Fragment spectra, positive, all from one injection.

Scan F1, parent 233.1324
Large (30-100%): m/z 233.133 [precursor]
Medium (5-30%): m/z 91.054 [C7H7+], 105.070 [C8H9+], 151.032, 191.085 [C15H11+], 205.101 [C16H13+], 218.109 [C17H14+•]
Small (0-5%): m/z 83.085, 117.070 [C9H9+], 129.069, 131.086 [C10H11+], 145.101 [C11H13+], 148.039, 149.043, 149.096, 155.085 [C12H11+], 159.080, 159.117, 173.060, 173.096, 173.132, 175.112, 178.078, 187.075, 187.112, 187.147, 191.106, 192.093, 201.091, 201.127, 203.085, 204.093, 205.122, 215.106, 215.143, 231.117
Tentative composition C18H17+. (p = 0.81). Observed at 10.3 min.

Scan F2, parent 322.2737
Large (30-100%): m/z 69.070 [C5H9+], 101.059 [C5H9O2+], 118.086 [C5H12NO2+], 130.086 [C6H12NO2+], 184.133 [C10H18NO2+], 186.149 [C10H20NO2+], 252.196 [C15H26NO2+], 254.211 [C15H28NO2+]
Medium (5-30%): m/z 84.081 [C5H10N+], 98.060 [C5H8NO+], 116.070 [C5H10NO2+], 152.107 [C9H14NO+], 166.159 [C11H20N+], 185.137, 187.153, 198.149 [C11H20NO2+], 235.133, 253.199, 255.215, 322.274 [precursor]
Small (0-5%): m/z 70.073, 84.044, 100.076, 102.063, 119.090, 131.090, 167.163
Ion C20H36NO2+, likely [M+H]+ of C20H35NO2; structure open. (p = 0.87). Observed at 10.3 min.

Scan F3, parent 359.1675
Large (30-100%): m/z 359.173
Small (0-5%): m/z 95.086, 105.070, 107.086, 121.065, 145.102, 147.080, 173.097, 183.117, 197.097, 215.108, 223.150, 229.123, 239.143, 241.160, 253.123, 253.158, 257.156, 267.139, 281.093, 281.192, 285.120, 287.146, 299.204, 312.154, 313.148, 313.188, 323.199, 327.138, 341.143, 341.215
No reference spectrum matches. No confident formula. Fragments with one fitting formula: 121.065 C8H9O+, 105.070 C8H9+, 95.086 C7H11+. Observed at 10.4 min.

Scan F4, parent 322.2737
Large (30-100%): m/z 69.070 [C5H9+], 101.060 [C5H9O2+], 118.086 [C5H12NO2+], 130.086 [C6H12NO2+], 184.133 [C10H18NO2+], 186.149 [C10H20NO2+], 252.196 [C15H26NO2+], 254.212 [C15H28NO2+]
Medium (5-30%): m/z 84.081 [C5H10N+], 98.060 [C5H8NO+], 116.071 [C5H10NO2+], 152.107 [C9H14NO+], 166.159 [C11H20N+], 185.137, 187.153, 198.149 [C11H20NO2+], 235.133, 253.199, 255.215, 322.274 [precursor]
Small (0-5%): m/z 70.073, 84.044, 102.063, 119.090, 131.090, 151.075
Ion C20H36NO2+, likely [M+H]+ of C20H35NO2; structure open. (p = 0.87). Observed at 10.4 min.

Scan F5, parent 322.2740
Large (30-100%): m/z 69.070 [C5H9+], 101.060 [C5H9O2+], 118.086 [C5H12NO2+], 130.086 [C6H12NO2+], 184.133 [C10H18NO2+], 186.149 [C10H20NO2+], 252.196 [C15H26NO2+], 254.212 [C15H28NO2+]
Medium (5-30%): m/z 84.081 [C5H10N+], 98.060 [C5H8NO+], 116.071 [C5H10NO2+], 152.107 [C9H14NO+], 166.159 [C11H20N+], 185.137, 187.153, 198.149 [C11H20NO2+], 235.133, 253.199, 255.215, 322.274 [precursor]
Small (0-5%): m/z 70.073, 84.044, 100.076, 102.063, 119.090, 131.090
Ion C20H36NO2+, likely [M+H]+ of C20H35NO2; structure open. (p = 0.87). Observed at 10.5 min.

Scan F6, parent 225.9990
Large (30-100%): m/z 179.994 [C8H6NS2+], 207.989 [C9H6NOS2+]
Medium (5-30%): m/z 198.004 [C8H8NOS2+], 225.999 [precursor]
[M+H]+ of C9H7NO2S2, probably 2-(1,3-benzothiazol-2-ylsulfanyl)acetic acid, O=C(O)CSc1nc2ccccc2s1. (p = 0.79). Observed at 10.5 min.
Possible structures for C9H7NO2S2 [M+H]+ (probability): 79% 2-(1,3-benzothiazol-2-ylsulfanyl)acetic acid, O=C(O)CSc1nc2ccccc2s1 | 21% something else

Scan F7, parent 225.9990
Large (30-100%): m/z 179.994 [C8H6NS2+], 207.989 [C9H6NOS2+]
Medium (5-30%): m/z 198.004 [C8H8NOS2+], 225.999 [precursor]
[M+H]+ of C9H7NO2S2, probably 2-(1,3-benzothiazol-2-ylsulfanyl)acetic acid, O=C(O)CSc1nc2ccccc2s1. Class: Benzothiazoles. (p = 0.79). Observed at 10.5 min.
Possible structures for C9H7NO2S2 [M+H]+ (probability): 79% 2-(1,3-benzothiazol-2-ylsulfanyl)acetic acid, O=C(O)CSc1nc2ccccc2s1 | 21% something else

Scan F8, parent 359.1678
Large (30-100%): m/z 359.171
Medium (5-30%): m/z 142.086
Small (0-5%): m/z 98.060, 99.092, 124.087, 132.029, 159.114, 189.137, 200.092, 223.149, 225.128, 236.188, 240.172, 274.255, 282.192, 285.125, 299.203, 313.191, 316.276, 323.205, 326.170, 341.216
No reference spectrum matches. No confident formula. Fragments with one fitting formula: 142.086 C7H12NO2+, 124.087 C6H10N3+, 99.092 C5H11N2+, 98.060 C5H8NO+. Observed at 10.6 min.

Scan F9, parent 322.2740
Large (30-100%): m/z 69.070 [C5H9+], 101.060 [C5H9O2+], 118.086 [C5H12NO2+], 130.086 [C6H12NO2+], 184.133 [C10H18NO2+], 186.149 [C10H20NO2+], 252.196 [C15H26NO2+], 254.212 [C15H28NO2+]
Medium (5-30%): m/z 84.081 [C5H10N+], 98.060 [C5H8NO+], 116.071 [C5H10NO2+], 152.107 [C9H14NO+], 166.159 [C11H20N+], 185.137, 187.152, 198.149 [C11H20NO2+], 253.199, 255.215, 322.274 [precursor]
Small (0-5%): m/z 70.073, 84.044, 100.076, 102.063, 119.090, 131.090, 167.163
Ion C20H36NO2+, likely [M+H]+ of C20H35NO2; structure open. (p = 0.87). Observed at 10.6 min.

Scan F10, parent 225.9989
Large (30-100%): m/z 179.994 [C8H6NS2+], 207.989 [C9H6NOS2+]
Medium (5-30%): m/z 198.004 [C8H8NOS2+], 225.999 [precursor]
Small (0-5%): m/z 180.997, 208.992
[M+H]+ of C9H7NO2S2, probably 2-(1,3-benzothiazol-2-ylsulfanyl)acetic acid, O=C(O)CSc1nc2ccccc2s1. (p = 0.79). Observed at 10.6 min.
Possible structures for C9H7NO2S2 [M+H]+ (probability): 79% 2-(1,3-benzothiazol-2-ylsulfanyl)acetic acid, O=C(O)CSc1nc2ccccc2s1 | 21% something else

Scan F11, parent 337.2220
Large (30-100%): m/z 73.065 [C4H9O+], 145.086 [C7H13O3+]
Medium (5-30%): m/z 87.044 [C4H7O2+], 309.972
Small (0-5%): m/z 59.049 [C3H7O+], 85.065, 259.134, 291.960
Tentative composition C16H33O7+. (p = 0.51). Observed at 10.7 min.

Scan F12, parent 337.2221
Large (30-100%): m/z 73.065 [C4H9O+], 145.086 [C7H13O3+]
Medium (5-30%): m/z 87.044 [C4H7O2+], 193.050
Small (0-5%): m/z 59.049, 85.065, 149.024, 168.139, 255.087, 268.229
Tentative composition C16H33O7+. (p = 0.51). Observed at 10.8 min.

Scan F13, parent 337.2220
Large (30-100%): m/z 73.065 [C4H9O+], 145.086 [C7H13O3+]
Medium (5-30%): m/z 87.044 [C4H7O2+], 149.023, 193.050
Small (0-5%): m/z 59.049, 83.049, 85.065, 95.086, 109.065, 163.112, 189.091, 203.106, 255.086, 259.133, 277.142
Tentative composition C16H33O7+. A better scan would help confirm this. (p = 0.80). Observed at 10.9 min.

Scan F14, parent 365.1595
Large (30-100%): m/z 193.013 [C9H5O5+]
Medium (5-30%): m/z 69.070 [C5H9+], 211.024 [C9H7O6+], 279.086 [C14H15O6+], 365.158 [precursor]
Small (0-5%): m/z 87.080, 203.070, 243.066
Tentative composition C19H25O7+. (p = 0.83). Observed at 10.9 min.

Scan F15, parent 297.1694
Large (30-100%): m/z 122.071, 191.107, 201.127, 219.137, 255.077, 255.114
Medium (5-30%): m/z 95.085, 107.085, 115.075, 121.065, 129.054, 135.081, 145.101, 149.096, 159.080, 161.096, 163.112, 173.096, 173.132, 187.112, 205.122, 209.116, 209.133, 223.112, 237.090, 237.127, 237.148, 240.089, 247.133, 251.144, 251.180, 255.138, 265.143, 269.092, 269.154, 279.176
Tentative composition C16H25O5+. Observed at 11.1 min.

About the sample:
Source given for the study: environmental samples
Acquired on: Q Exactive
Preparation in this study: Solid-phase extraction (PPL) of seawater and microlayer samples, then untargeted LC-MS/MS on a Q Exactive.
Extract: solid-phase extraction (PPL)
Material: total organic matter
Setting: seaspray mesocosm
Data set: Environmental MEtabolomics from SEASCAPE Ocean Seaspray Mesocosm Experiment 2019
Tags: Environmental Metabolomics, Seaspray Aerosol, DOM, Dissolved Organic Matter, Exometabolome
